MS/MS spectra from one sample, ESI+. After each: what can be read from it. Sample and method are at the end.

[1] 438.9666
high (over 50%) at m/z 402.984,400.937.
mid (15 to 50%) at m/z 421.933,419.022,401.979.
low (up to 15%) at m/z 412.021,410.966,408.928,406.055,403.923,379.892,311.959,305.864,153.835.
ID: Likely inorganic or metal-containing ion. Confidence 0.65. tR 366 s.

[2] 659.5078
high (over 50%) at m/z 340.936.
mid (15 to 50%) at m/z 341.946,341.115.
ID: Likely inorganic or metal-containing ion. Confidence 0.65. tR 255 s.

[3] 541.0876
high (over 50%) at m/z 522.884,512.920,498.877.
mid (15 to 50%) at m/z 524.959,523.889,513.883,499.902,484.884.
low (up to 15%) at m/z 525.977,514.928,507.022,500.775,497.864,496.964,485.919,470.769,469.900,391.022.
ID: Likely inorganic or metal-containing ion. Confidence 0.65. tR 471 s.

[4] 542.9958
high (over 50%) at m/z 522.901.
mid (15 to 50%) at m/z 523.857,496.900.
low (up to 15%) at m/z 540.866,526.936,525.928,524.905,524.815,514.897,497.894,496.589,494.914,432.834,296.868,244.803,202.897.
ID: Likely inorganic or metal-containing ion. Confidence 0.65. tR 409 s.

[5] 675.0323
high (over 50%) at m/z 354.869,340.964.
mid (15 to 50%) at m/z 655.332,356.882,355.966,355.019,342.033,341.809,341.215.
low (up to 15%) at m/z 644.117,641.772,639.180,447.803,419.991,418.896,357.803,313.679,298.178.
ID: Likely inorganic or metal-containing ion. Confidence 0.65. tR 278 s.

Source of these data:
Species: Fungi
Acquired on: amaZon X
Preparation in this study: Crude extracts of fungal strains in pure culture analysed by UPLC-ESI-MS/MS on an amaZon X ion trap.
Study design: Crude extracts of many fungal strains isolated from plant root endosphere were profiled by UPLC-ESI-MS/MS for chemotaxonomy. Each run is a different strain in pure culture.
Method: UPLC-ESI-MS/MS, amaZon X
Setting: root endosphere isolate
Material: crude extract of pure fungal culture
Dataset: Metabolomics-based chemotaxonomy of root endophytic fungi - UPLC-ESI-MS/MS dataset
